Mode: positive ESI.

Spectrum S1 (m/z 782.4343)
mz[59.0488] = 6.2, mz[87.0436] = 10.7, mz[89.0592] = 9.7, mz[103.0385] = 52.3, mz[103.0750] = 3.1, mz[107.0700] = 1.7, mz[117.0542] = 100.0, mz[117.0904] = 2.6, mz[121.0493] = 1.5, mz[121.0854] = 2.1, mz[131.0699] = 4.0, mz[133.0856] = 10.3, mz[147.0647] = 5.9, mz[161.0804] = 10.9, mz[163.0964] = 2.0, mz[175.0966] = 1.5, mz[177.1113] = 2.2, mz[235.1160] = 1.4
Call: Tentatively COC(=O)COCCOCCOCCOCCOCCOCCOCCOCCOCCOCCOCCOCCOCCOCCOCC(=O)O (C33H64O19, [M+NH4]+). Class: Carboxylic acids and derivatives. Retention time: 8.9 min.
Possible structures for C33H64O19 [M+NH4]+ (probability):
  COC(=O)COCCOCCOCCOCCOCCOCCOCCOCCOCCOCCOCCOCCOCCOCCOCC(=O)O, p=0.66
  none of these, p=0.34
Peak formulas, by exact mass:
  161.0804: C7H13O4+
  147.0647: C6H11O4+
  133.0856: C6H13O3+
  117.0542: C5H9O3+
  103.0385: C4H7O3+
  89.0592: C4H9O2+
  87.0436: C4H7O2+
  59.0488: C3H7O+

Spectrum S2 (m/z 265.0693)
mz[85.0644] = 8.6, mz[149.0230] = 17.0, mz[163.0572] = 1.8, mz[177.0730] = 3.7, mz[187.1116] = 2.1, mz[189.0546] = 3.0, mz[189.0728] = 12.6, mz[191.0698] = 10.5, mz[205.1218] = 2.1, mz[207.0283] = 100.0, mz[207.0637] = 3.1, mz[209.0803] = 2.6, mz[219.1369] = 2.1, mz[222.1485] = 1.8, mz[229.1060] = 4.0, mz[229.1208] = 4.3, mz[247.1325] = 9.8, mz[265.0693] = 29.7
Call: Tentative composition C13H13O6+. Retention time: 9.5 min.
Possible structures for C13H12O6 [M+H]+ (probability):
  C=CCOC(=O)c1ccccc1C(=O)OCC(=O)O (in silico), p=0.12
  C=CCOC(=O)c1ccc(C(=O)OC2OCO2)cc1, p=0.04
  C=CCOC(=O)c1ccccc1C(=O)OC1OCO1, p=0.03
  none of these, p=0.81
Peak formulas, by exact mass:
  265.0693: C13H13O6+ (precursor)
  207.0283: C10H7O5+ loss of C3H6O
  191.0698: C11H11O3+ loss of C2H2O3
  149.0230: C8H5O3+ loss of C5H8O3
  85.0644: C5H9O+ loss of C8H4O5

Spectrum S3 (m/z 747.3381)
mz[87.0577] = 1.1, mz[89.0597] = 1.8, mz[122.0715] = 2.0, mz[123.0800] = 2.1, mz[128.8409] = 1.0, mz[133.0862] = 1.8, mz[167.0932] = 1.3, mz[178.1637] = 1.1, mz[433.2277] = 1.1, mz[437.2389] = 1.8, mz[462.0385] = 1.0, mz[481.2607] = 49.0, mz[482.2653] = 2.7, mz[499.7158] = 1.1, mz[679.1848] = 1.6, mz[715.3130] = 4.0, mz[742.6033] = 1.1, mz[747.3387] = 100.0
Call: Likely formula C33H56O17 ([M+Na]+, ion C33H56NaO17+). Another ion of the same compound would help confirm this. Retention time: 10.4 min.
Peak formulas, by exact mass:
  747.3387: C33H56NaO17+ (precursor)
  715.3130: C32H52NaO16+ loss of CH4O
  481.2607: C20H42NaO11+
  123.0800: C8H11O+

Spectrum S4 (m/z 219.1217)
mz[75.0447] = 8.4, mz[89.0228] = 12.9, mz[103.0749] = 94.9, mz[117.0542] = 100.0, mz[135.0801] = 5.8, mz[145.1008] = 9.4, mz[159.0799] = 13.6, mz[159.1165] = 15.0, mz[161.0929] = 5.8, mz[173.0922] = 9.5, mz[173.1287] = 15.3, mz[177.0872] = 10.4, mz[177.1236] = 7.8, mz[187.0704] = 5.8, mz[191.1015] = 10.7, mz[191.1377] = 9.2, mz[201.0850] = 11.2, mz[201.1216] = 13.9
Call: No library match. Candidate ion formulas, none certain: C10H19O5+ 0.23. Fragments with one fitting formula: 159.1165 C12H15+, 145.1008 C11H13+, 117.0542 C5H9O3+, 103.0749 C5H11O2+, 89.0228 C3H5O3+. Retention time: 10.5 min.

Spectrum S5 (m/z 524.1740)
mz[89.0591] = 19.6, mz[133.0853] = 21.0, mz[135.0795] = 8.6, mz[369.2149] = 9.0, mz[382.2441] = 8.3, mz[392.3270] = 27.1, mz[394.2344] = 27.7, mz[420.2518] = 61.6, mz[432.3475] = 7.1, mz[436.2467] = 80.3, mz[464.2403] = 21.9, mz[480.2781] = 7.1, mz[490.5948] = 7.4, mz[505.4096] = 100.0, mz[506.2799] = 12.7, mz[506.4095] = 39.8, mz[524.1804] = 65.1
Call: Tentative composition C24H30NO12+. Another ion of the same compound would help confirm this. Retention time: 10.6 min.

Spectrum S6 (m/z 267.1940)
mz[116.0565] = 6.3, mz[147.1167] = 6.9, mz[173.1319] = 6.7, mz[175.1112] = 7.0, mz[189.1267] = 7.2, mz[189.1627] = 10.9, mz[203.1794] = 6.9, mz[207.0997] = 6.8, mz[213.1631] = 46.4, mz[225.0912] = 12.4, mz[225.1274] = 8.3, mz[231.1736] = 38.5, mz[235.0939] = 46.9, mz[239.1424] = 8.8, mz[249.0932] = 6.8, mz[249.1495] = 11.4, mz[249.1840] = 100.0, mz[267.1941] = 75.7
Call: Tentative composition C16H27O3+. Retention time: 12.0 min.
Peak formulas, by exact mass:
  267.1941: C16H27O3+ (precursor)
  249.1840: C16H25O2+ loss of H2O
  231.1736: C16H23O+ loss of 2 H2O
  213.1631: C16H21+ loss of 3 H2O
  203.1794: C15H23+ loss of CH2O2 + H2O
  189.1627: C14H21+ loss of C2H6O3
  189.1267: C13H17O+ loss of C3H10O2
  173.1319: C13H17+ loss of C3H10O3
  147.1167: C11H15+ loss of C5H12O3

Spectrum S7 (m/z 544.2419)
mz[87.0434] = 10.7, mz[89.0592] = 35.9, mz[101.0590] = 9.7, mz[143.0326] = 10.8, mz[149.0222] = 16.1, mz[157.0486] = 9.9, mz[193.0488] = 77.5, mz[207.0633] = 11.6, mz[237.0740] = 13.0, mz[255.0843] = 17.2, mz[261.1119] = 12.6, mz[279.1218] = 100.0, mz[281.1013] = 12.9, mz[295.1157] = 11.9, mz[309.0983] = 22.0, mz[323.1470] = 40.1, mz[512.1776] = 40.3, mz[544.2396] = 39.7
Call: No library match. Formula: undetermined. Fragments with one fitting formula: 101.0590 C5H9O2+, 89.0592 C4H9O2+, 87.0434 C4H7O2+. Retention time: 12.2 min.

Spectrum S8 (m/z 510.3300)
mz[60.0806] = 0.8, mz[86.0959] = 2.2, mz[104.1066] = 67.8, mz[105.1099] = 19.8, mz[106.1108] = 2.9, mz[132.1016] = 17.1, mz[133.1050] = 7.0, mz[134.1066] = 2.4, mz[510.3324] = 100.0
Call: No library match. Candidate ion formulas, none certain: C30H44N3O4+ 0.09. Fragments with one fitting formula: 132.1016 C6H14NO2+, 104.1066 C5H14NO+. Retention time: 14.9 min.

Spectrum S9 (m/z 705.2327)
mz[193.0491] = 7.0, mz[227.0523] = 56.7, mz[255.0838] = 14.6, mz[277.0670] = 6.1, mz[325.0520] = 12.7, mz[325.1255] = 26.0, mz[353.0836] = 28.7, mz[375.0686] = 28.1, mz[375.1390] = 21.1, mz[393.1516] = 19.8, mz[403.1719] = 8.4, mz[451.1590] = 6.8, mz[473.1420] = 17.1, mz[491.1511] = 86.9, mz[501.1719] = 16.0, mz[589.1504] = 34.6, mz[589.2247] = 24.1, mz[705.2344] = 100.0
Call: Likely formula C32H42O16 ([M+Na]+, ion C32H42NaO16+). Retention time: 15.0 min.
Peak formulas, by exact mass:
  705.2344: C32H42NaO16+ (precursor)
  589.1504: C26H30NaO14+ loss of C6H12O2
  501.1719: C24H30NaO10+
  491.1511: C22H28NaO11+
  451.1590: C22H27O10+
  403.1719: C20H28NaO7+
  393.1516: C18H26NaO8+
  375.1390: C18H24NaO7+
  353.0836: C14H18NaO9+
  325.1255: C14H22NaO7+
  325.0520: C12H14NaO9+
  277.0670: C12H14NaO6+
  255.0838: C10H16NaO6+
  227.0523: C8H12NaO6+
  193.0491: C10H9O4+

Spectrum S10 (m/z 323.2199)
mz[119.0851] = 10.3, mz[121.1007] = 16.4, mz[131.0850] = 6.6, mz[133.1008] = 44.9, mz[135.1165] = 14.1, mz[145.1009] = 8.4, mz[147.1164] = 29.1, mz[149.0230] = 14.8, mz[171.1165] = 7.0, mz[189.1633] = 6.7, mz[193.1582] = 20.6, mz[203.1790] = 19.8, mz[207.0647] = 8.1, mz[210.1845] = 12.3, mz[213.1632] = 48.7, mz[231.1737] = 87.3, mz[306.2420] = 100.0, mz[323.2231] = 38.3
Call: The ion is C19H31O4+. Retention time: 15.1 min.
Peak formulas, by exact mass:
  323.2231: C19H31O4+ (precursor)
  231.1737: C16H23O+ loss of C3H8O3
  213.1632: C16H21+ loss of C3H10O4
  203.1790: C15H23+ loss of C4H8O4
  193.1582: C13H21O+ loss of C6H10O3
  189.1633: C14H21+ loss of C5H10O4
  171.1165: C13H15+ loss of C6H16O4
  149.0230: C8H5O3+ loss of C11H26O
  147.1164: C11H15+ loss of C8H16O4
  145.1009: C11H13+ loss of C8H18O4
  135.1165: C10H15+ loss of C9H16O4
  133.1008: C10H13+ loss of C9H18O4
  131.0850: C10H11+ loss of C9H20O4
  121.1007: C9H13+
  119.0851: C9H11+

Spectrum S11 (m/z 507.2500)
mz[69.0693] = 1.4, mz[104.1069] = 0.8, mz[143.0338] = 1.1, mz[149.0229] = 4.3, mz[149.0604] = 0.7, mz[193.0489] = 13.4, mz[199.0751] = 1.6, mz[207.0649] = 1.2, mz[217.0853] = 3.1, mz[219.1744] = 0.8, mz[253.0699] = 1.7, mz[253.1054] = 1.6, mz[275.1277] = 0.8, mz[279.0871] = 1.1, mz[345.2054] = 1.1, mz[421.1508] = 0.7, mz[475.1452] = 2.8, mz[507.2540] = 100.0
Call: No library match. Formula: undetermined. Fragments with one fitting formula: 143.0338 C6H7O4+, 104.1069 C5H14NO+, 69.0693 C5H9+. Retention time: 15.1 min.

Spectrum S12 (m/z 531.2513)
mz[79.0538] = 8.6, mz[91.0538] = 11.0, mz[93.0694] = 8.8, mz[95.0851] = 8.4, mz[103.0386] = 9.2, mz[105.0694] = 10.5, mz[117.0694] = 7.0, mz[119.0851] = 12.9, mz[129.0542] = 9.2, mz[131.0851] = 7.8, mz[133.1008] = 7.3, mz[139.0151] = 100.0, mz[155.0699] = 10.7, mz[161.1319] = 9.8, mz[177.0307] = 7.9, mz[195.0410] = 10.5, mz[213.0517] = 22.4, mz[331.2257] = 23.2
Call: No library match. Candidate ion formulas, none certain: C26H44O7PS+ 0.10. Fragments with one fitting formula: 161.1319 C12H17+, 155.0699 C8H11O3+, 133.1008 C10H13+, 131.0851 C10H11+, 129.0542 C6H9O3+, 119.0851 C9H11+, 117.0694 C9H9+, 105.0694 C8H9+, 103.0386 C4H7O3+, 95.0851 C7H11+, 93.0694 C7H9+, 91.0538 C7H7+, 79.0538 C6H7+. Retention time: 15.4 min.

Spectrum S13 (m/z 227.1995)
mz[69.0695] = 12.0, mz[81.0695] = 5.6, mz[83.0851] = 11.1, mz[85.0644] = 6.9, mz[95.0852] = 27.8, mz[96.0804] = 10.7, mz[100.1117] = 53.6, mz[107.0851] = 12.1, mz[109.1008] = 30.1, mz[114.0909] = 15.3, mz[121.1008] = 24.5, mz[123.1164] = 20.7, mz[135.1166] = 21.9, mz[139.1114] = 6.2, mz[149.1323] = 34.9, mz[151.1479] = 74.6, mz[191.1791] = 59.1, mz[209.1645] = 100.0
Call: Likely formula C14H26O2 ([M+H]+, ion C14H27O2+). Retention time: 15.7 min.
Peak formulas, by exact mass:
  191.1791: C14H23+ loss of 2 H2O
  151.1479: C11H19+ loss of C3H8O2
  149.1323: C11H17+ loss of C3H10O2
  139.1114: C9H15O+ loss of C5H12O
  123.1164: C9H15+ loss of C5H12O2
  121.1008: C9H13+ loss of C5H14O2
  109.1008: C8H13+ loss of C6H14O2
  107.0851: C8H11+ loss of C6H16O2
  95.0852: C7H11+ loss of C7H16O2
  85.0644: C5H9O+ loss of C9H18O
  83.0851: C6H11+ loss of C8H16O2
  81.0695: C6H9+ loss of C8H18O2
  69.0695: C5H9+ loss of C9H18O2

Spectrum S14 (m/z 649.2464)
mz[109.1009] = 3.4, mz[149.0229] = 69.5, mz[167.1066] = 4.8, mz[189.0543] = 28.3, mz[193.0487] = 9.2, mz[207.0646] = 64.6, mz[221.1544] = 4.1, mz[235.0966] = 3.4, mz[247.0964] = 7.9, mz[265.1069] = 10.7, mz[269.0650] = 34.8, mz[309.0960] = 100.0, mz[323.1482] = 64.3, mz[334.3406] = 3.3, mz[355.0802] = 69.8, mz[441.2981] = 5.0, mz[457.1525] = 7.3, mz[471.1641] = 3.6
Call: Likely formula C32H40O14 ([M+H]+, ion C32H41O14+). Retention time: 15.8 min.
Peak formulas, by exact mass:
  457.1525: C17H29O14+ loss of C15H12
  355.0802: C19H15O7+
  323.1482: C17H23O6+
  309.0960: C15H17O7+
  269.0650: C12H13O7+
  265.1069: C14H17O5+
  247.0964: C14H15O4+
  207.0646: C11H11O4+
  193.0487: C10H9O4+
  189.0543: C11H9O3+
  167.1066: C10H15O2+
  149.0229: C8H5O3+

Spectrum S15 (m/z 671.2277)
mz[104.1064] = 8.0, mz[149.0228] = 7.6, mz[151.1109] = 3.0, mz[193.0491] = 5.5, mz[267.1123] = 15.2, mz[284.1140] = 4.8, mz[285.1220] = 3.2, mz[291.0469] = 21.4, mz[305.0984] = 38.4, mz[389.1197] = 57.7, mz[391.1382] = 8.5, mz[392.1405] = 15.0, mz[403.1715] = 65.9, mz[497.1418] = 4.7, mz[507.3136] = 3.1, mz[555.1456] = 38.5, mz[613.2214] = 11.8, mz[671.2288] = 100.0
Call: Likely formula C32H40O14 ([M+Na]+, ion C32H40NaO14+). Class: Carboxylic acids and derivatives. Retention time: 15.8 min.
Peak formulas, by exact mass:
  671.2288: C32H40NaO14+ (precursor)
  613.2214: C30H38NaO12+ loss of C2H2O2
  555.1456: C26H28NaO12+ loss of C6H12O2
  403.1715: C20H28NaO7+
  391.1382: C20H23O8+
  389.1197: C18H22NaO8+
  305.0984: C14H18NaO6+
  291.0469: C12H12NaO7+
  193.0491: C10H9O4+
  151.1109: C10H15O+
  149.0228: C8H5O3+

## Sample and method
Source given for the study: environmental samples
MS platform: LTQ Orbitrap Elite
This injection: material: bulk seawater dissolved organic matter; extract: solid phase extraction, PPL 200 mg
Title: IIN - SeaScape2019 Bloom1+2 Bulk Water Community Metabolome (DOM)
Keywords: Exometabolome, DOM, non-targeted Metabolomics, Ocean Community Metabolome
